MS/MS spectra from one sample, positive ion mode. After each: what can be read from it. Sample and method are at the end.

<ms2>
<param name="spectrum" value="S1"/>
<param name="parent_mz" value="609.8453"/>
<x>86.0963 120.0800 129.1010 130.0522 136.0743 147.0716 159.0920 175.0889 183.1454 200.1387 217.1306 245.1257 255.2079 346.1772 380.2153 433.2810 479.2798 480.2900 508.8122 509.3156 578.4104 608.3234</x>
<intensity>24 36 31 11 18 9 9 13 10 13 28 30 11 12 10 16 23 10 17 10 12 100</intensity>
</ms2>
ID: By mass alone: 86.0963 C5H12N+. Often a marker: 86.0963 (leucine or isoleucine immonium); isomers are possible. Eluted at 267 s.

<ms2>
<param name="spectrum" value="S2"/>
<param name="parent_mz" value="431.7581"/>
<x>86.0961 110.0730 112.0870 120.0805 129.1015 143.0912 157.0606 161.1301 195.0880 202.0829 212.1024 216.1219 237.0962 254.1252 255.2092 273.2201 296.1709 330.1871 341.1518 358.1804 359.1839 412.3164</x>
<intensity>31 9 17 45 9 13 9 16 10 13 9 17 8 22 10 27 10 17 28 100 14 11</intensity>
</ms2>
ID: By mass alone: 157.0606 C6H9N2O3+, 86.0961 C5H12N+. Often a marker: 86.0961 (leucine or isoleucine immonium); isomers are possible. Eluted at 262 s.

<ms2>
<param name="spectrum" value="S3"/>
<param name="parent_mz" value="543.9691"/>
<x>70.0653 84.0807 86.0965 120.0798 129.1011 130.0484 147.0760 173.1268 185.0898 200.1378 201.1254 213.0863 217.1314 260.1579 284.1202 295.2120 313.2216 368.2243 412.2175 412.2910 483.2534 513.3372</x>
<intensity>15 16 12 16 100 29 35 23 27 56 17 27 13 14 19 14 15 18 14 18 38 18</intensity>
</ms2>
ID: By mass alone: 147.0760 C5H11N2O3+, 86.0965 C5H12N+, 84.0807 C5H10N+, 70.0653 C4H8N+. Often a marker: 84.0807 (lysine or pipecolate immonium), 70.0653 (proline immonium); isomers are possible. Eluted at 262 s.

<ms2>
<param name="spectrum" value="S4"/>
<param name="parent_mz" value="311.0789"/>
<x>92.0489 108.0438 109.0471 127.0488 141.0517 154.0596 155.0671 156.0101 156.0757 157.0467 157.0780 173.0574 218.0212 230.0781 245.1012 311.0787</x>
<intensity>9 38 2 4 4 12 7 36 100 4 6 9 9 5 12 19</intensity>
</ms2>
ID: [M+H]+ of C12H14N4O4S, probably Sulfadimethoxine, COc1cc(NS(=O)(=O)c2ccc(N)cc2)nc(OC)n1. Likely class: Benzene and substituted derivatives. Confidence 0.79. Eluted at 262 s.
Peak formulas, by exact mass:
92.0489 C6H6N+ (*c1ccc(N)cc1)
108.0438 C6H6NO+
156.0101 C4H4N4OS+•
156.0757 C6H10N3O2+ (*Nc1cc(OC)nc(OC)n1)
311.0787 C12H15N4O4S+ precursor
Structure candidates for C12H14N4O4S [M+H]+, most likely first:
0.79 Sulfadimethoxine, COc1cc(NS(=O)(=O)c2ccc(N)cc2)nc(OC)n1
0.09 sulphamoprine, COc1cc(OC)nc(NS(=O)(=O)c2ccc(N)cc2)n1
0.05 Sulfadoxine, COc1ncnc(NS(=O)(=O)c2ccc(N)cc2)c1OC
0.07 not listed

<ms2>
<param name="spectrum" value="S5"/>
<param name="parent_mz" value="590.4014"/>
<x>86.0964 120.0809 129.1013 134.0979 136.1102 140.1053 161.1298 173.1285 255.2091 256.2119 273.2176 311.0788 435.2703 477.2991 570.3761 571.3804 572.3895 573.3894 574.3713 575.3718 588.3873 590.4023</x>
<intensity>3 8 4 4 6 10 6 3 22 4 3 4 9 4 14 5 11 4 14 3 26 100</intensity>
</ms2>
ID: Mass differences fit H2O to 572.3895. By mass alone: 86.0964 C5H12N+. Eluted at 261 s.

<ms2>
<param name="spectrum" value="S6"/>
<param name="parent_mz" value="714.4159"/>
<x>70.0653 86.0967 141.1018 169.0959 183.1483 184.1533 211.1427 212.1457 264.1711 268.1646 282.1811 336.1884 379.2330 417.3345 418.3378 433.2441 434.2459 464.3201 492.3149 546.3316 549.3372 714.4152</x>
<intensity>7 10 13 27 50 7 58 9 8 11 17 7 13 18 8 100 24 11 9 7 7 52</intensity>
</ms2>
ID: By mass alone: 86.0967 C5H12N+, 70.0653 C4H8N+. Eluted at 271 s.

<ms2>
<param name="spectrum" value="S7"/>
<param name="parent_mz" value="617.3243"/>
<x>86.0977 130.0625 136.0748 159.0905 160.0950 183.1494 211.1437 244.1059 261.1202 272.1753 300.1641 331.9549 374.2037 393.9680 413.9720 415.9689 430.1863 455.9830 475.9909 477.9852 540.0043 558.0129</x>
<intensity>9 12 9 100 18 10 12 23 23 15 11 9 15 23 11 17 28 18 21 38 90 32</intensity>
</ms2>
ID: Unassigned. Eluted at 266 s.

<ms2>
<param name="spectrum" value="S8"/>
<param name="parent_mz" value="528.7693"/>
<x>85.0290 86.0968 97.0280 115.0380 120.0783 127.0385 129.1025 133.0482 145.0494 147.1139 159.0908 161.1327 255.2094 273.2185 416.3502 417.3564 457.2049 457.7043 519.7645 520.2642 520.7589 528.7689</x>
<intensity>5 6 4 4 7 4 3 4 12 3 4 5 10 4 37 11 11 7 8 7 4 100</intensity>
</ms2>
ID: By mass alone: 161.1327 C12H17+, 159.0908 C10H11N2+, 115.0380 C5H7O3+, 86.0968 C5H12N+, 85.0290 C4H5O2+. Often a marker: 86.0968 (leucine or isoleucine immonium); isomers are possible. Eluted at 275 s.

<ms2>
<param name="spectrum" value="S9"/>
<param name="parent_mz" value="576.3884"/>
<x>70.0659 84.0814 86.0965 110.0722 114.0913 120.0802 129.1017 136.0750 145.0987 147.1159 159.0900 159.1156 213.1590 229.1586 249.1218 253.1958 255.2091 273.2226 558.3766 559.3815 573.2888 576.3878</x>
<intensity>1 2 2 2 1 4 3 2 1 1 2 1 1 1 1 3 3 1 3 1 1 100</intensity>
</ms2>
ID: Best ion formula, uncertain: C33H54NO7+. Confidence 0.66. Eluted at 270 s.
Peak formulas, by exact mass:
70.0659 C4H8N+
84.0814 C5H10N+
86.0965 C5H12N+
114.0913 C6H12NO+
136.0750 C8H10NO+
147.1159 C11H15+
229.1586 C16H21O+
253.1958 C19H25+
255.2091 C19H27+
558.3766 C33H52NO6+ (H2O lost)
576.3878 C33H54NO7+ precursor
Structure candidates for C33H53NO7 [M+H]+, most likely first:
0.44 3beta-{O-glucopyranosyloxy}-22alphaN-spirosol-5-ene, CC1CCC2(NC1)OC1CC3C4CC=C5CC(OC6OC(CO)C(O)C(O)C6O)CCC5(C)C4CCC3(C)C1C2C
0.56 not listed

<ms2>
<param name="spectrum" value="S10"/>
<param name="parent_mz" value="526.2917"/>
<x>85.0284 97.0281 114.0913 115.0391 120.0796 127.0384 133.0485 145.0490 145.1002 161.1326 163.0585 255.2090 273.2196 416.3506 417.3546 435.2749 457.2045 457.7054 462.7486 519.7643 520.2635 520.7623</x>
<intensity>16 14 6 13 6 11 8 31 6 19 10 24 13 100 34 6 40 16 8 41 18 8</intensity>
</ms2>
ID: By mass alone: 161.1326 C12H17+, 145.1002 C11H13+, 115.0391 C5H7O3+, 114.0913 C6H12NO+, 85.0284 C4H5O2+. Eluted at 274 s.

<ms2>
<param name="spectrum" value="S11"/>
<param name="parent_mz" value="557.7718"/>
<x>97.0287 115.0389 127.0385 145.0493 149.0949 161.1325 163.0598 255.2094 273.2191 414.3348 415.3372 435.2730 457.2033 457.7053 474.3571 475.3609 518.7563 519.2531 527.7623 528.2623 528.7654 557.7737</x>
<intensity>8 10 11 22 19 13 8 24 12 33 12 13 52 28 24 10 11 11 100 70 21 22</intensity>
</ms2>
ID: Mass differences fit CH2O to 527.7623. By mass alone: 161.1325 C12H17+, 115.0389 C5H7O3+, 97.0287 C5H5O2+. Eluted at 272 s.

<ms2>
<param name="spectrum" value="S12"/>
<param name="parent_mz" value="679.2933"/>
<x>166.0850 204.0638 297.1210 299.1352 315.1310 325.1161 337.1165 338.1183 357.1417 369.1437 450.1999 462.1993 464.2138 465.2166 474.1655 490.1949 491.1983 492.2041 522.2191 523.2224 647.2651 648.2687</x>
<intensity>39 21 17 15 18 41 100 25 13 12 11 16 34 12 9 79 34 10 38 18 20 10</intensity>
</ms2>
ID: Tentatively Hv-NCC-1, COC(=O)C1C(=O)c2c([nH]c(Cc3[nH]c(C=O)c(C)c3CCO)c2C)C1c1[nH]c(CC2NC(=O)C(C(O)CO)=C2C)c(C)c1CCC(=O)O (C35H42N4O10, [M+H]+). Likely class: Tetrapyrroles and derivatives. Confidence 0.69. Eluted at 263 s.
Peak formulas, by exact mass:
166.0850 C7H10N4O+•
204.0638 C9H8N4O2+•
297.1210 C14H19NO6+•
299.1352 C12H19N4O5+
325.1161 C18H17N2O4+
337.1165 C19H17N2O4+
369.1437 C20H21N2O5+
450.1999 C25H28N3O5+
464.2138 C23H32N2O8+•
474.1655 C26H24N3O6+
490.1949 C27H28N3O6+ (C8H15NO4 lost)
522.2191 C25H34N2O10+•
Structure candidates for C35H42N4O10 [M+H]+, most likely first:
0.69 Hv-NCC-1, COC(=O)C1C(=O)c2c([nH]c(Cc3[nH]c(C=O)c(C)c3CCO)c2C)C1c1[nH]c(CC2NC(=O)C(C(O)CO)=C2C)c(C)c1CCC(=O)O
0.31 not listed

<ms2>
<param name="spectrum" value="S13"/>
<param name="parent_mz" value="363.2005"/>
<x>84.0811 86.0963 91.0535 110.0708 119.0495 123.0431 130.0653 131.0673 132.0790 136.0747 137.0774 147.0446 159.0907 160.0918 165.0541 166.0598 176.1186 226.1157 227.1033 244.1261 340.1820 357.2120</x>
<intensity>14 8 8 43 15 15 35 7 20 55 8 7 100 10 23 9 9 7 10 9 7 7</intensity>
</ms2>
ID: By mass alone: 159.0907 C10H11N2+, 130.0653 C9H8N+, 110.0708 C5H8N3+, 91.0535 C7H7+, 86.0963 C5H12N+, 84.0811 C5H10N+. Often a marker: 159.0907 (tryptophan immonium), 130.0653 (indole methylene), 110.0708 (histidine immonium); isomers are possible. Eluted at 260 s.

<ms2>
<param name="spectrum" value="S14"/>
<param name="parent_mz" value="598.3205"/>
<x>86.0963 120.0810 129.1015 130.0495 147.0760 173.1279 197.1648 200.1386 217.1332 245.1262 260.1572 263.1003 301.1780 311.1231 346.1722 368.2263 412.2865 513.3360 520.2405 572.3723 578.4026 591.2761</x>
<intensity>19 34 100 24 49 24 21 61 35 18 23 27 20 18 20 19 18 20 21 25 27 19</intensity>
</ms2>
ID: By mass alone: 147.0760 C5H11N2O3+, 130.0495 C5H8NO3+, 86.0963 C5H12N+. Often a marker: 86.0963 (leucine or isoleucine immonium); isomers are possible. Eluted at 263 s.

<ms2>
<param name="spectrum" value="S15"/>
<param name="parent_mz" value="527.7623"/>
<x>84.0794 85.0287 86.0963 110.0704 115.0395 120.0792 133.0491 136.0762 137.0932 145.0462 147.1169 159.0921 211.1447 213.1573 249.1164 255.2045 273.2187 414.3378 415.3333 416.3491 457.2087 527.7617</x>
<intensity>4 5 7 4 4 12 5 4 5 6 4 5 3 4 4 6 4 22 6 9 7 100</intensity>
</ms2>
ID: By mass alone: 147.1169 C11H15+, 136.0762 C8H10NO+, 115.0395 C5H7O3+, 110.0704 C5H8N3+, 86.0963 C5H12N+, 85.0287 C4H5O2+. Often a marker: 136.0762 (tyrosine immonium), 110.0704 (histidine immonium), 86.0963 (leucine or isoleucine immonium); isomers are possible. Eluted at 271 s.

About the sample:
Source given for the study: food metagenome
MS platform: maXis
Study design: Grain, plant, animal-feed and complex food samples from the Global FoodOmics project were profiled by untargeted LC-MS/MS. The design is a survey of many different foods with no intervention.
Extract: ethanol
Material: Tomatoes_canned_low_sodium
Method: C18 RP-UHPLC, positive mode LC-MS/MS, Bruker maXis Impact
Food description: tomato
Title: GFOP - Food - Plate22 grain complex
